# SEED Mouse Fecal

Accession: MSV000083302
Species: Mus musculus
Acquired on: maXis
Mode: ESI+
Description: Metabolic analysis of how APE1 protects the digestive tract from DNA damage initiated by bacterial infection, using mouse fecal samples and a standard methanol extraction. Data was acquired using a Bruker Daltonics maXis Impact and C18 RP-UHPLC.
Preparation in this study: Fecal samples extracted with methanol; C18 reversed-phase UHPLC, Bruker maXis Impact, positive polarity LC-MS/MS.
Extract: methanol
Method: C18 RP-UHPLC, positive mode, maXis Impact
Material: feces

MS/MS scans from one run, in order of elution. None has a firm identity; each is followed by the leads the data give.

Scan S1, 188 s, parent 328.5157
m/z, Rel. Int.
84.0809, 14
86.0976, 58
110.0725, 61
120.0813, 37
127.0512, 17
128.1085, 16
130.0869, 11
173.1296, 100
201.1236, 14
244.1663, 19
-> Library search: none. No formula scored well. Low-mass fragments fit 128.1085 C7H14NO+, 120.0813 C8H10N+, 86.0976 C5H12N+, 84.0809 C5H10N+. Possible markers: 120.0813 (phenylalanine immonium), 86.0976 (leucine or isoleucine immonium).

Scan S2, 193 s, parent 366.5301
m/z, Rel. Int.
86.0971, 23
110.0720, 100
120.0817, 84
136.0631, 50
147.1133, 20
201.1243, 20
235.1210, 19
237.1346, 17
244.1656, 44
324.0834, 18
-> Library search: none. No formula scored well. Low-mass fragments fit 147.1133 C6H15N2O2+, 120.0817 C8H10N+, 86.0971 C5H12N+. Possible markers: 120.0817 (phenylalanine immonium), 86.0971 (leucine or isoleucine immonium).

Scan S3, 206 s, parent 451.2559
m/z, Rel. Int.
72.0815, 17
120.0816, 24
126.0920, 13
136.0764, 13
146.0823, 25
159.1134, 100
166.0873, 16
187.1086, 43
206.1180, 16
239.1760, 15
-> Ion formula probably C22H35N4O6+.
Candidates for C22H34N4O6 [M+H]+, with the chance of each: CC(C)C(NC(=O)C(N)CO)C(=O)NC(C(=O)NC(Cc1ccccc1)C(=O)O)C(C)C (in silico): 0.06; CCC(NC(=O)C(N)C(C)O)C(=O)NC(C(=O)NC(Cc1ccccc1)C(=O)O)C(C)C (in silico): 0.04; other: 0.90
Peak assignments: 72.0815: C4H10N+; 120.0816: C8H10N+; 126.0920: C7H12NO+; 136.0764: C8H10NO+; 146.0823: C6H12NO3+; 159.1134: C7H15N2O2+; 166.0873: C9H12NO2+; 187.1086: C8H15N2O3+; 206.1180: C12H16NO2+; 239.1760: C13H23N2O2+

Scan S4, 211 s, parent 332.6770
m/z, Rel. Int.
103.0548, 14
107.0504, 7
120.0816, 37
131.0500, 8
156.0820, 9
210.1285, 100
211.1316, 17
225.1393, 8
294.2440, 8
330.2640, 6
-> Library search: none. No formula scored well. Low-mass fragments fit 120.0816 C8H10N+, 107.0504 C7H7O+, 103.0548 C8H7+. Possible markers: 120.0816 (phenylalanine immonium).

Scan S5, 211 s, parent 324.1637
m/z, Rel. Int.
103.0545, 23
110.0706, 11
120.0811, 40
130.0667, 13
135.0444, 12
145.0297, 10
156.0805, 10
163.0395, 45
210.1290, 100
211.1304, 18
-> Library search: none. Ranked ion formulas (unconfirmed): C17H26NO3S+ (65% of fragment height). The first would be C17H25NO3S as [M+H]+. Assuming C17H26NO3S+: fragment formulas: 210.1290 C15H16N+, 163.0395 C9H7O3+, 145.0297 C9H5O2+, 135.0444 C8H7O2+, 130.0667 C9H8N+, 120.0811 C8H10N+, 103.0545 C8H7+.

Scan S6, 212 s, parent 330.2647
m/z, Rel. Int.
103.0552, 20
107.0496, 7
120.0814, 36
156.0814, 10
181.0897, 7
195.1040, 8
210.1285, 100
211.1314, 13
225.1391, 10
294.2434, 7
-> Ion formula C18H36NO4+; adduct and structure open. A better scan would help confirm this. Some main peaks are unassigned, so the spectrum may be mixed.

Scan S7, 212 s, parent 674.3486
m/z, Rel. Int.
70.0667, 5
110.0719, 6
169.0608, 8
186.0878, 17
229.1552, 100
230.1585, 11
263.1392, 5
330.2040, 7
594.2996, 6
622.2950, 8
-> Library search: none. No formula scored well. Low-mass fragments fit 169.0608 C7H9N2O3+, 110.0719 C5H8N3+.

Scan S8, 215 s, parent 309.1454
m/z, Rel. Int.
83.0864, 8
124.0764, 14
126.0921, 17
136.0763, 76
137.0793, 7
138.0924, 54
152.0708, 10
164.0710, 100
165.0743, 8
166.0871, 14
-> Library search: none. Ranked ion formulas (unconfirmed): C15H21N2O5+ (77% of fragment height). The first would be C15H20N2O5 as [M+H]+. Assuming C15H21N2O5+: main product ions: 166.0871 C9H12NO2+, 164.0710 C9H10NO2+, 152.0708 C8H10NO2+, 138.0924 C8H12NO+, 136.0763 C8H10NO+, 126.0921 C7H12NO+, 124.0764 C7H10NO+, 83.0864 C6H11+.

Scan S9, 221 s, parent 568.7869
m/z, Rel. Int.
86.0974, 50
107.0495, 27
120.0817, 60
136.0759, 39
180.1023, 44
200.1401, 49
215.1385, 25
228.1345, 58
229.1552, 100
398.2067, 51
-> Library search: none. No formula scored well. Low-mass fragments fit 120.0817 C8H10N+, 86.0974 C5H12N+. Possible markers: 120.0817 (phenylalanine immonium), 86.0974 (leucine or isoleucine immonium).

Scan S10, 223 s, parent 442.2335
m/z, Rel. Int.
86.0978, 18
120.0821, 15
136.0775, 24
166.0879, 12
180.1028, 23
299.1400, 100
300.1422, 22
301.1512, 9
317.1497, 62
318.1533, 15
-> Ion formula probably C24H32N3O5+.
Peak assignments: 86.0978: C5H12N+; 120.0821: C8H10N+; 166.0879: C9H12NO2+; 180.1028: C10H14NO2+; 299.1400: C17H19N2O3+; 317.1497: C17H21N2O4+

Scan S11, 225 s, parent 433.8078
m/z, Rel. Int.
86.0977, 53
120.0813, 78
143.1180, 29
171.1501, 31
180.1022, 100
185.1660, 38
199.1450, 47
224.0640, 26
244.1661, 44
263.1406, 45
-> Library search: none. No formula scored well. Low-mass fragments fit 120.0813 C8H10N+, 86.0977 C5H12N+. Possible markers: 120.0813 (phenylalanine immonium), 86.0977 (leucine or isoleucine immonium).

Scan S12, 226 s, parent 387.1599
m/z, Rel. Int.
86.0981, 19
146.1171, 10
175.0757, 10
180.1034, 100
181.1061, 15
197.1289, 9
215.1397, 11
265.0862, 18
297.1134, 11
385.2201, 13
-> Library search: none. Ranked ion formulas (unconfirmed): C17H27N2O6S+ (72% of fragment height).

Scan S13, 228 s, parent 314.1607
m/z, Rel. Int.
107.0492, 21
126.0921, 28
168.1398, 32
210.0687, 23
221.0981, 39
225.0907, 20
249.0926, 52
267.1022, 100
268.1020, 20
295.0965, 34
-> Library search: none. No formula scored well. Low-mass fragments fit 168.1398 C10H18NO+, 126.0921 C7H12NO+.

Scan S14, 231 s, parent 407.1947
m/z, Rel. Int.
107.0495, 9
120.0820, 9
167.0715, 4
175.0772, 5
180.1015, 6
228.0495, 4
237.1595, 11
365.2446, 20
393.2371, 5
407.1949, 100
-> C22H28N2NaO4+; most likely C22H28N2O4 as [M+Na]+. No structure assigned. Another ion of the same compound would help confirm this.
Peak assignments: 107.0495: C7H7O+; 120.0820: C8H10N+; 167.0715: C9H11O3+; 175.0772: C11H11O2+; 237.1595: C11H22N2NaO2+; 407.1949: precursor

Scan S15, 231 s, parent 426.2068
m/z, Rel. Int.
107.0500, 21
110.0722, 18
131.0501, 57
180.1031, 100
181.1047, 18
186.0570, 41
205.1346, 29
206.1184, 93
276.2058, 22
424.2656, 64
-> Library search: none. No formula scored well. Low-mass fragments fit 107.0500 C7H7O+.

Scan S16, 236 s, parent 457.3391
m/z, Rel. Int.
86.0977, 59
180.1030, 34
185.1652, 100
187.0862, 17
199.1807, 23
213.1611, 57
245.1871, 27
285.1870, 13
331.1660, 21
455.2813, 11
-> Ion formula probably C23H45N4O5+.
Peak assignments: 86.0977: C5H12N+; 180.1030: C10H14NO2+; 185.1652: C10H21N2O+; 199.1807: C11H23N2O+; 213.1611: C11H21N2O2+; 245.1871: C12H25N2O3+

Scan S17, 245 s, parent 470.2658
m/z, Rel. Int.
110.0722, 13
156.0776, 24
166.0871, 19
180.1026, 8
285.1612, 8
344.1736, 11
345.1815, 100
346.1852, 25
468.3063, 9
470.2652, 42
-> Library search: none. Ranked ion formulas (unconfirmed): C26H36N3O5+ (81% of fragment height). Low-mass fragments fit 156.0776 C6H10N3O2+.

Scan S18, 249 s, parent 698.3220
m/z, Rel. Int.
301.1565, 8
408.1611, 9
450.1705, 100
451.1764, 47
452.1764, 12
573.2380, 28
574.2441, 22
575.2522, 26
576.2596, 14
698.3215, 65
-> C35H48N5O8S+; most likely C35H47N5O8S as [M+H]+. No structure assigned.
Candidates for C35H47N5O8S [M+H]+, with the chance of each: C=CC1=C(C)C(Cc2[nH]c(Cc3[nH]c(CC4NC(=O)C(CC)=C4C)c(C)c3CCC(=O)O)c(CCC(=O)NCCS(=O)(=O)O)c2C)NC1=O (in silico): 0.15; other: 0.85
Peak assignments: 408.1611: C19H26N3O5S+; 573.2380: C28H37N4O7S+; 574.2441: C33H36NO8+; 576.2596: C33H38NO8+; 698.3215: precursor

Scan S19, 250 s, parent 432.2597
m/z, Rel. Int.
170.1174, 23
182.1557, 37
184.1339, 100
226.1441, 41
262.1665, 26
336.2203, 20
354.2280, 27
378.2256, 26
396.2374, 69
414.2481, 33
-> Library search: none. No formula scored well.

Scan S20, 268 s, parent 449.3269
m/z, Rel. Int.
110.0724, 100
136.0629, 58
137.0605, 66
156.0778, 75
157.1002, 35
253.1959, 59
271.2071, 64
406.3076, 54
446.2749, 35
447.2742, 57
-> Ion formula probably C27H45O5+.

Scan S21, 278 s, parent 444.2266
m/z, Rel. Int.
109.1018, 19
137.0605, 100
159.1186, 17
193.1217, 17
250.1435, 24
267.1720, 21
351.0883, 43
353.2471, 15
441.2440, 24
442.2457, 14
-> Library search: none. No formula scored well. Low-mass fragments fit 109.1018 C8H13+.

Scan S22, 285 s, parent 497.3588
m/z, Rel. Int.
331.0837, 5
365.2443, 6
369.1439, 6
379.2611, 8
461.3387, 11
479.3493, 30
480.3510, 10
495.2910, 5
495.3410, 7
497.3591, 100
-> Ion formula probably C27H49N2O6+.
Peak assignments: 365.2443: C20H33N2O4+; 379.2611: C21H35N2O4+; 461.3387: C27H45N2O4+ (loss of 2 H2O); 479.3493: C27H47N2O5+ (loss of H2O); 497.3591: precursor

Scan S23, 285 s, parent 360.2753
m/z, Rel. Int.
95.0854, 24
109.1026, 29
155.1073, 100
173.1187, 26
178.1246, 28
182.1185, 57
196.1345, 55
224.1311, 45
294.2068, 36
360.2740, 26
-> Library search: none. Ranked ion formulas (unconfirmed): C19H38NO5+ (67% of fragment height). Assuming C19H38NO5+: main product ions: 294.2068 C17H28NO3+, 196.1345 C11H18NO2+, 182.1185 C10H16NO2+, 173.1187 C9H17O3+, 155.1073 C9H15O2+, 109.1026 C8H13+, 95.0854 C7H11+.

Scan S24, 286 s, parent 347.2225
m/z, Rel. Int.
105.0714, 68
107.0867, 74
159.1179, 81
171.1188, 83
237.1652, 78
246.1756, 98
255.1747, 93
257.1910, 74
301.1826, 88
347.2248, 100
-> Ion formula C21H31O4+; adduct and structure open.
Peak assignments: 105.0714: C8H9+; 107.0867: C8H11+; 159.1179: C12H15+; 237.1652: C18H21+; 255.1747: C18H23O+ (loss of C3H8O3); 257.1910: C18H25O+ (loss of C3H6O3); 301.1826: C19H25O3+ (loss of C2H6O); 347.2248: precursor

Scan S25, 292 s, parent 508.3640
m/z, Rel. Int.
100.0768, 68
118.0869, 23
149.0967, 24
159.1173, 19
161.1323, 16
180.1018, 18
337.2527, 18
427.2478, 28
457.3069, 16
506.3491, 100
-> Ion formula probably C29H50NO6+.

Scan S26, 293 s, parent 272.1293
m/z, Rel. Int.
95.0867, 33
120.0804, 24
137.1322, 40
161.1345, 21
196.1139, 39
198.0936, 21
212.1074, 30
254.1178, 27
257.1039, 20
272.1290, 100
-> Ion formula C16H18NO3+; adduct and structure open. A better scan would help confirm this.

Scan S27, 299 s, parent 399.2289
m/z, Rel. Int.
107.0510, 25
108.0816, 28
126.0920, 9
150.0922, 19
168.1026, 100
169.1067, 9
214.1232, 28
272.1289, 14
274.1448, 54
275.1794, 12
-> C23H31N2O4+; most likely C23H30N2O4 as [M+H]+. No structure assigned.
Peak assignments: 108.0816: C7H10N+; 126.0920: C7H12NO+; 150.0922: C9H12NO+; 168.1026: C9H14NO2+; 214.1232: C14H16NO+; 272.1289: C16H18NO3+; 274.1448: C16H20NO3+

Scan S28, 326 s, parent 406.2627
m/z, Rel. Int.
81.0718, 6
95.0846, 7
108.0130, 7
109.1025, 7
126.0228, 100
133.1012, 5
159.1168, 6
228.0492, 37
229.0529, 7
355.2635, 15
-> C20H40NO5S+; most likely C20H39NO5S as [M+H]+. No structure assigned.
Peak assignments: 109.1025: C8H13+; 126.0228: C2H8NO3S+; 133.1012: C10H13+; 159.1168: C12H15+

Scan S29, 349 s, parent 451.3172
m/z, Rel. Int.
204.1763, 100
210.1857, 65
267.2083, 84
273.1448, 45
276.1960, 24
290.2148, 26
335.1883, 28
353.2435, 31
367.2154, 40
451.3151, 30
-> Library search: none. No formula scored well.

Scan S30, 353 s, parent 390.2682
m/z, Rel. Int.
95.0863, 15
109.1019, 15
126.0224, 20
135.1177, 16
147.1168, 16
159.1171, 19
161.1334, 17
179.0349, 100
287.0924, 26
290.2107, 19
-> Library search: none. Ranked ion formulas (unconfirmed): C20H40NO4S+ (72% of fragment height). The first would be C20H39NO4S as [M+H]+. Assuming C20H40NO4S+: fragment formulas: 161.1334 C12H17+, 159.1171 C12H15+, 147.1168 C11H15+, 135.1177 C10H15+, 126.0224 C2H8NO3S+, 109.1019 C8H13+, 95.0863 C7H11+.

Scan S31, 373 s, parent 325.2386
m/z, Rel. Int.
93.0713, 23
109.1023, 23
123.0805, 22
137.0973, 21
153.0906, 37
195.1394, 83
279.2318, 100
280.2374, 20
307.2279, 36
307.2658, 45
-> Ion formula C19H33O4+; adduct and structure open.

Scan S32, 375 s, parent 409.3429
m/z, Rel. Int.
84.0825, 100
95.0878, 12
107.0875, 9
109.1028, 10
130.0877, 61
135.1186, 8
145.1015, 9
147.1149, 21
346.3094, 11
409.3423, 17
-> Ion formula C24H45N2O3+; adduct and structure open. A better scan would help confirm this. Some main peaks are unassigned, so the spectrum may be mixed.

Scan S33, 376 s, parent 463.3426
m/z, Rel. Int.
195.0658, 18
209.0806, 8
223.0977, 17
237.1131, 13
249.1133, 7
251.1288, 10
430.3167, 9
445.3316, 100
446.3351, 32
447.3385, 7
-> Ion formula probably C28H47O5+.
Peak assignments: 195.0658: C10H11O4+; 223.0977: C12H15O4+; 237.1131: C13H17O4+; 249.1133: C14H17O4+; 251.1288: C14H19O4+; 445.3316: C28H45O4+ (loss of H2O)

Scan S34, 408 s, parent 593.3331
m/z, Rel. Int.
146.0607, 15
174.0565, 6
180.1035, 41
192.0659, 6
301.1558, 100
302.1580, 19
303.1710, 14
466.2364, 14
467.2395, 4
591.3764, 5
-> [M+H]+ of C33H44N4O6; best candidate, uncertain: Urobilinogen, CCC1=C(C)C(Cc2[nH]c(Cc3[nH]c(CC4NC(=O)C(C)=C4CC)c(C)c3CCC(=O)O)c(CCC(=O)O)c2C)NC1=O.
Candidates for C33H44N4O6 [M+H]+, with the chance of each: Urobilinogen, CCC1=C(C)C(Cc2[nH]c(Cc3[nH]c(CC4NC(=O)C(C)=C4CC)c(C)c3CCC(=O)O)c(CCC(=O)O)c2C)NC1=O: 0.57; other: 0.43
Peak assignments: 146.0607: C9H8NO+; 174.0565: C10H8NO2+; 180.1035: C10H14NO2+; 192.0659: C10H10NO3+; 301.1558: C17H21N2O3+; 303.1710: C17H23N2O3+; 466.2364: C26H32N3O5+
